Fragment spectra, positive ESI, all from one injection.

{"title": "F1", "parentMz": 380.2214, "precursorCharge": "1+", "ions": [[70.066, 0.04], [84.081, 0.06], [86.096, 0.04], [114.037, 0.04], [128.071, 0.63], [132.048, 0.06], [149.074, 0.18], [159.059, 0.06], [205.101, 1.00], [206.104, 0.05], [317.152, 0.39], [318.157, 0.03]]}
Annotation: Formula candidates: C24H30NO3+ 0.76; C16H34N3O5S+ 0.22. Top candidate: [M+H]+ of C24H29NO3. Under C24H30NO3+: fragment formulas: 317.152 C22H21O2+, 205.101 C16H13+, 128.071 C6H10NO2+, 84.081 C5H10N+. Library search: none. Retention 2.9 min.

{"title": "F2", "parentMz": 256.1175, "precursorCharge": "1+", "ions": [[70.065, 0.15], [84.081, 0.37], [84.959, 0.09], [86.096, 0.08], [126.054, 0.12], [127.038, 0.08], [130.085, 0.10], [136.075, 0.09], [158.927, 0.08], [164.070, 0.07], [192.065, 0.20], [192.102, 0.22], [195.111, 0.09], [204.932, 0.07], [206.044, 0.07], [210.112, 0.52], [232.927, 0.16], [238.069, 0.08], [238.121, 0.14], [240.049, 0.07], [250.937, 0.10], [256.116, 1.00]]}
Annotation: Losses from the precursor: CH2O2 to 210.112, CH2O2 + H2O to 192.102. Formula candidates: C12H18NO5+ 0.85. Top candidate: [M+H]+ of C12H17NO5. Under C12H18NO5+: fragment formulas: 210.112 C11H16NO3+, 192.102 C11H14NO2+, 192.065 C10H10NO3+, 164.070 C9H10NO2+, 136.075 C8H10NO+, 130.085 C6H12NO2+, 127.038 C6H7O3+, 126.054 C6H8NO2+, 86.096 C5H12N+, 84.081 C5H10N+, 70.065 C4H8N+. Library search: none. Retention 0.6 min.

{"title": "F3", "parentMz": 278.1858, "precursorCharge": "1+", "ions": [[72.081, 0.08, "C4H10N+"], [84.010, 0.05], [84.081, 0.37, "C5H10N+"], [86.097, 0.11, "C5H12N+"], [110.071, 0.05, "C5H8N3+"], [120.081, 0.21, "C8H10N+"], [130.065, 0.79, "C9H8N+"], [130.086, 0.21, "C6H12NO2+"], [132.081, 0.06, "C9H10N+"], [149.023, 0.10], [150.127, 0.05, "C10H16N+"], [156.081, 1.00], [157.085, 0.07], [172.097, 0.09], [174.091, 0.58, "C11H12NO+"], [191.117, 0.06, "C11H15N2O+ (C4H9NO lost)"], [213.923, 0.32], [215.118, 0.22, "C13H15N2O+ (C2H9NO lost)"], [218.190, 0.23], [233.128, 0.61, "C13H17N2O2+ (C2H7N lost)"], [234.131, 0.05], [250.182, 0.05]]}
Annotation: Ion C15H24N3O2+, likely [M+NH4]+ of C15H20N2O2; structure open. Class: Indoles and derivatives. Retention 2.8 min.
Ranked candidates for C15H20N2O2 [M+NH4]+: N-[(2S)-1-hydroxy-3-(1H-indol-3-yl)propan-2-yl]butanamide, CCCC(=O)NC(CO)Cc1c[nH]c2ccccc12 0.26; CC(C)C(=O)NC(CO)Cc1c[nH]c2ccccc12 (in silico) 0.03; none of these 0.71

{"title": "F4", "parentMz": 285.1225, "precursorCharge": "1+", "ions": [[56.050, 0.04, "C3H6N+"], [56.898, 0.04], [60.045, 0.05, "C2H6NO+"], [70.065, 0.29, "C4H8N+"], [72.081, 0.07, "C4H10N+"], [84.045, 0.05, "C4H6NO+"], [84.081, 0.32, "C5H10N+"], [86.096, 0.12], [105.033, 0.05, "C7H5O+"], [110.072, 0.07], [116.071, 0.08, "C5H10NO2+"], [130.086, 0.06, "C6H12NO2+"], [144.080, 0.05, "C10H10N+"], [180.103, 0.07], [285.123, 1.00, "precursor"]]}
Annotation: Tentative composition C16H17N2O3+. This ion alone may not settle the call. Retention 2.4 min.

{"title": "F5", "parentMz": 317.1523, "precursorCharge": "1+", "ions": [[72.081, 0.07, "C4H10N+"], [81.070, 0.08, "C6H9+"], [84.081, 0.59, "C5H10N+"], [86.096, 0.12, "C5H12N+"], [99.055, 0.15, "C4H7N2O+"], [110.071, 0.10], [114.066, 0.07], [130.087, 0.08, "C6H12NO2+"], [133.065, 0.09, "C9H9O+"], [142.086, 0.11, "C7H12NO2+"], [149.059, 0.11, "C9H9O2+"], [158.118, 0.15, "C8H16NO2+"], [159.059, 0.26, "C6H11N2OS+"], [172.097, 0.08, "C8H14NO3+"], [175.053, 0.09, "C6H11N2O2S+"], [219.869, 0.07], [261.126, 0.08, "C11H21N2O3S+ (C3H4O lost)"], [271.111, 0.07, "C12H19N2O3S+ (C2H6O lost)"], [271.147, 0.11, "C13H23N2O2S+ (CH2O2 lost)"], [289.179, 0.07], [299.113, 0.25], [317.151, 1.00, "precursor"]]}
Annotation: Tentative composition C14H25N2O4S+. Retention 3.0 min.

{"title": "F6", "parentMz": 423.1884, "precursorCharge": "1+", "ions": [[70.065, 0.10, "C4H8N+"], [77.994, 0.02, "C2HNNaO+"], [84.081, 0.12, "C5H10N+"], [86.097, 0.04, "C5H12N+"], [88.039, 0.02, "C3H6NO2+"], [110.071, 0.04], [116.071, 0.03, "C5H10NO2+"], [119.085, 0.03, "C9H11+"], [120.081, 0.03, "C8H10N+"], [130.087, 0.03, "C6H12NO2+"], [156.077, 0.03], [233.859, 0.03], [271.973, 0.02], [292.248, 0.03], [308.070, 0.03], [377.201, 0.03], [423.190, 1.00, "precursor"]]}
Annotation: Ion C22H28N2NaO5+, likely [M+Na]+ of C22H28N2O5; structure open. This ion alone may not settle the call. Retention 3.2 min.

{"title": "F7", "parentMz": 269.1129, "precursorCharge": "1+", "ions": [[70.065, 0.10, "C4H8N+"], [84.081, 0.31, "C5H10N+"], [84.959, 0.12], [101.888, 0.07], [110.071, 0.11], [114.067, 0.06], [130.086, 0.10, "C6H12NO2+"], [134.097, 0.68, "C9H12N+"], [160.941, 0.07], [161.107, 0.38, "C10H13N2+"], [178.086, 0.72, "C10H12NO2+ (C2H5NO3 lost)"], [205.097, 1.00, "C11H13N2O2+ (CH2O2 + H2O lost)"], [228.913, 0.10], [269.112, 0.12, "precursor"]]}
Annotation: Tentative composition C12H17N2O5+. Retention 1.9 min.

{"title": "F8", "parentMz": 303.1916, "precursorCharge": "1+", "ions": [[70.066, 0.04, "C4H8N+"], [72.081, 0.21, "C4H10N+"], [84.081, 0.25, "C5H10N+"], [86.097, 0.15, "C5H12N+"], [98.060, 0.04], [98.097, 0.08, "C6H12N+"], [116.071, 0.14, "C5H10NO2+"], [118.050, 0.23, "C4H8NO3+"], [144.102, 1.00, "C7H14NO2+"], [159.092, 0.13, "C10H11N2+"], [179.107, 0.04], [188.071, 0.23], [205.097, 0.14, "C11H13N2O2+ (C3H14O3 lost)"], [233.152, 0.05], [236.029, 0.12], [236.051, 0.11], [250.988, 0.25], [269.175, 0.22], [273.190, 0.04], [280.039, 0.34], [280.999, 0.14], [285.122, 0.05]]}
Annotation: Tentative composition C14H27N2O5+. This spectrum alone may not be enough to confirm it. Retention 2.3 min.

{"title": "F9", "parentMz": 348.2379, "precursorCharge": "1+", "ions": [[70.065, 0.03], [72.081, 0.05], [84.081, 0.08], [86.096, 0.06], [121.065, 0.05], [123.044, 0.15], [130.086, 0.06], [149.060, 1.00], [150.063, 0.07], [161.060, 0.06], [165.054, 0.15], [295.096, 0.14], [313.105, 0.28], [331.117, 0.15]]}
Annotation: Low-mass fragments fit 130.086 C6H12NO2+, 123.044 C7H7O2+, 86.096 C5H12N+, 84.081 C5H10N+, 72.081 C4H10N+. Formula candidates: C17H34NO6+ 0.23. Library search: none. Retention 3.0 min.

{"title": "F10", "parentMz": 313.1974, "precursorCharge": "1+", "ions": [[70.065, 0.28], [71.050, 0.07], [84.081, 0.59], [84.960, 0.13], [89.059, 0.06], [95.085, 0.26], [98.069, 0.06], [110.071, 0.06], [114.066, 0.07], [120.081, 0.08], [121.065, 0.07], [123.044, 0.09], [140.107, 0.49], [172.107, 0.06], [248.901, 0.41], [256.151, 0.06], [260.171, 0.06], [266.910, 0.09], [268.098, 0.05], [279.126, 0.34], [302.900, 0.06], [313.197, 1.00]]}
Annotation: Low-mass fragments fit 172.107 C7H14N3O2+, 110.071 C5H8N3+, 95.085 C7H11+, 89.059 C4H9O2+, 84.081 C5H10N+, 71.050 C4H7O+, 70.065 C4H8N+. Often a marker: 84.081 (lysine or pipecolate immonium), 70.065 (proline immonium); isomers are possible. No confident formula. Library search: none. Retention 2.8 min.

{"title": "F11", "parentMz": 405.1057, "precursorCharge": "1+", "ions": [[70.065, 0.13, "C4H8N+"], [72.081, 0.21, "C4H10N+"], [84.044, 0.05, "C4H6NO+"], [84.081, 0.12, "C5H10N+"], [86.097, 0.53], [87.100, 0.05], [102.055, 0.06, "C4H8NO2+"], [110.071, 0.05], [116.071, 0.04], [130.050, 0.04], [156.075, 0.03], [214.048, 1.00, "C10H9NNaO3+"], [215.138, 0.14]]}
Annotation: Tentative composition C20H18N2NaO6+. Retention 2.4 min.

{"title": "F12", "parentMz": 354.2022, "precursorCharge": "1+", "ions": [[70.065, 0.07, "C4H8N+"], [76.897, 0.04], [84.081, 0.20, "C5H10N+"], [95.060, 0.06, "C5H7N2+"], [104.144, 0.05], [110.071, 0.45, "C5H8N3+"], [156.077, 0.06, "C6H10N3O2+"], [308.195, 0.41], [308.901, 0.13], [340.688, 0.06], [354.203, 1.00, "precursor"]]}
Annotation: Ion C17H28N3O5+, likely [M+H]+ of C17H27N3O5; structure open. Retention 1.3 min.
Ranked candidates for C17H27N3O5 [M+H]+: O=C(O)CCCCCCCCCC(=O)NC(Cc1cnc[nH]1)C(=O)O (in silico) 0.19; none of these 0.81

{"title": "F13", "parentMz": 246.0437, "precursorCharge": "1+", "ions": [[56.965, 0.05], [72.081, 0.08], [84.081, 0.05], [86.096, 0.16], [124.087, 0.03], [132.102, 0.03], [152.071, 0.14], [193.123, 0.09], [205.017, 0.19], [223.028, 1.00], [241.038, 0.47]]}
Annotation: Low-mass fragments fit 152.071 C8H10NO2+, 84.081 C5H10N+, 72.081 C4H10N+. No confident formula. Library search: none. Retention 2.6 min.

{"title": "F14", "parentMz": 198.0757, "precursorCharge": "1+", "ions": [[70.065, 0.15, "C4H8N+"], [82.065, 0.21, "C5H8N+"], [84.081, 0.35, "C5H10N+"], [87.044, 0.18, "C4H7O2+"], [110.060, 0.27, "C6H8NO+ (C3H4O3 lost)"], [112.039, 0.16, "C5H6NO2+ (C4H6O2 lost)"], [114.066, 0.15], [126.055, 0.19, "C6H8NO2+ (C3H4O2 lost)"], [133.076, 0.15], [138.055, 0.18, "C7H8NO2+ (C2H4O2 lost)"], [138.066, 0.15], [152.070, 0.39, "C8H10NO2+ (CH2O2 lost)"], [152.082, 0.68], [154.050, 0.20, "C7H8NO3+ (C2H4O lost)"], [156.065, 0.20, "C7H10NO3+ (C2H2O lost)"], [174.992, 0.21], [179.081, 0.49], [180.065, 0.28, "C9H10NO3+ (H2O lost)"], [180.078, 0.19], [181.097, 0.14], [193.002, 0.14], [198.076, 1.00, "precursor"]]}
Annotation: The ion is C9H12NO4+. Retention 0.4 min.

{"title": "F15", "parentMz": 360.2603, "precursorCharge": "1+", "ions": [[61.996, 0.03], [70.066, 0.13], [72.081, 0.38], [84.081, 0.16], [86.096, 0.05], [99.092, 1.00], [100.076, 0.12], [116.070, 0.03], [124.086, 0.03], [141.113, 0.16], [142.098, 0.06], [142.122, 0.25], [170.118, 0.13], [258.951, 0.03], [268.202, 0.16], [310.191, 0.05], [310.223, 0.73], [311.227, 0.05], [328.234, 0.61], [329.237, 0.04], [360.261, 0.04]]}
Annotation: Losses from the precursor: CH4O to 328.234. Low-mass fragments fit 170.118 C9H16NO2+, 142.122 C8H16NO+, 142.098 C6H12N3O+, 141.113 C6H13N4+, 100.076 C5H10NO+, 99.092 C5H11N2+, 86.096 C5H12N+, 84.081 C5H10N+, 72.081 C4H10N+, 70.066 C4H8N+. Often a marker: 84.081 (lysine or pipecolate immonium); isomers are possible. Formula candidates: C16H34N5O4+ 0.26. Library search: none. Retention 2.1 min.

{"title": "F16", "parentMz": 364.2227, "precursorCharge": "1+", "ions": [[57.070, 0.19, "C4H9+"], [70.065, 0.06, "C4H8N+"], [84.081, 0.07, "C5H10N+"], [86.097, 0.05, "C5H12N+"], [86.939, 0.04], [92.094, 0.05], [101.078, 0.04], [104.931, 0.04], [110.071, 0.19, "C5H8N3+"], [114.066, 0.28, "C4H8N3O+"], [116.070, 0.04], [116.997, 0.04], [121.101, 0.10, "C9H13+"], [143.966, 0.04], [149.023, 0.07, "C8H5O3+"], [156.077, 0.17, "C6H10N3O2+"], [167.107, 0.54, "C10H15O2+"], [272.050, 0.04], [318.217, 0.09, "C18H28N3O2+ (CH2O2 lost)"], [329.921, 0.05], [347.126, 0.05], [364.224, 1.00, "precursor"]]}
Annotation: Ion C19H30N3O4+, likely [M+H]+ of C19H29N3O4; structure open. A better scan would help confirm this. Retention 0.7 min.

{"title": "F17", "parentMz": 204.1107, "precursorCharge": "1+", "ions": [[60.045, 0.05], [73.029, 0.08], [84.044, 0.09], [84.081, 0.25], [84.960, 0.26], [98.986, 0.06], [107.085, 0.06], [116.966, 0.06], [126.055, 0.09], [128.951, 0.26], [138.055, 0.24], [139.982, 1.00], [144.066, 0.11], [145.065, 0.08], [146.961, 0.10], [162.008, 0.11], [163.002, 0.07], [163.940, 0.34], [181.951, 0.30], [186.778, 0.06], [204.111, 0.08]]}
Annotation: Low-mass fragments fit 144.066 C6H10NO3+, 107.085 C8H11+, 84.081 C5H10N+, 84.044 C4H6NO+, 60.045 C2H6NO+. Often a marker: 84.081 (lysine or pipecolate immonium); isomers are possible. No confident formula. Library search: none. Retention 2.6 min.

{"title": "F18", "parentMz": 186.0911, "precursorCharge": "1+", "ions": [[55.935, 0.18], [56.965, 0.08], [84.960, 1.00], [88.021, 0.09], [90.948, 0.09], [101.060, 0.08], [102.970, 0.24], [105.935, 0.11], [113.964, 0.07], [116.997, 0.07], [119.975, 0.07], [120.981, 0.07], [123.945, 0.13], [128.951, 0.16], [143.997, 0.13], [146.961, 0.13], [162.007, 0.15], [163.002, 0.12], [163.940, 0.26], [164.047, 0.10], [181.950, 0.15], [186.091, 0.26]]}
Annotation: Tentative composition C12H12NO+. Possibly formed in the source. Some main peaks are unassigned, so the spectrum may be mixed. Retention 2.9 min.

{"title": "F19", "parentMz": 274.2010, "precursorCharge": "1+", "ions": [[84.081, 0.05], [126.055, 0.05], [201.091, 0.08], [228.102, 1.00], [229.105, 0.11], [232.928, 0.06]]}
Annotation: Tentative composition C14H28NO4+. This spectrum alone may not be enough to confirm it. Retention 2.6 min.

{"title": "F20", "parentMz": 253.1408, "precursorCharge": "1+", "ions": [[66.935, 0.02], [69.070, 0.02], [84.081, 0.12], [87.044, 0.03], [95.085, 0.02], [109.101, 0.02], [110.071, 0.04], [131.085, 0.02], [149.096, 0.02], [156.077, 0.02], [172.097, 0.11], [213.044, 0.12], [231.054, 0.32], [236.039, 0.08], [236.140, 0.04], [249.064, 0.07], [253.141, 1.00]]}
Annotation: Low-mass fragments fit 110.071 C5H8N3+, 109.101 C8H13+, 95.085 C7H11+, 87.044 C4H7O2+, 84.081 C5H10N+, 69.070 C5H9+. Often a marker: 84.081 (lysine or pipecolate immonium); isomers are possible. No confident formula. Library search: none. Retention 2.7 min.

{"title": "F21", "parentMz": 330.2495, "precursorCharge": "1+", "ions": [[70.065, 0.07, "C4H8N+"], [72.081, 0.48, "C4H10N+"], [80.032, 0.03], [84.081, 0.21, "C5H10N+"], [102.091, 0.25, "C5H12NO+"], [116.071, 0.06, "C5H10NO2+"], [130.085, 0.05], [142.123, 0.29, "C8H16NO+"], [144.113, 0.60, "C6H14N3O+"], [170.118, 0.05, "C9H16NO2+"], [187.144, 0.09, "C9H19N2O2+"], [290.701, 0.04], [330.249, 1.00, "precursor"]]}
Annotation: Tentative composition C15H32N5O3+. Class: Carboxylic acids and derivatives. Retention 1.7 min.

{"title": "F22", "parentMz": 362.0859, "precursorCharge": "1+", "ions": [[84.081, 0.04], [97.028, 0.11, "C5H5O2+"], [136.062, 1.00, "C5H6N5+"], [152.057, 0.10, "C5H6N5O+"]]}
Annotation: Ion C11H17N5O7P+, likely [M+H]+ of C11H16N5O7P; structure open. Retention 0.4 min.
Ranked candidates for C11H16N5O7P [M+H]+: COP(=O)(O)OCC1OC(n2cnc3c(N)ncnc32)C(O)C1O 0.21; 2'-O-methyladenosine 5'-monophosphate, COC1C(O)C(COP(=O)(O)O)OC1n1cnc2c(N)ncnc21 0.04; none of these 0.75

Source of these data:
Organism or sample type: Mus musculus
MS platform: Q Exactive
Preparation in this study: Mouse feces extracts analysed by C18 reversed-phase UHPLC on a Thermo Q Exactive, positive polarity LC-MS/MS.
Medium: normal chow diet
Material: feces
Genotype: Fpr1 knockout
Study: SEED - Fpr1
Repository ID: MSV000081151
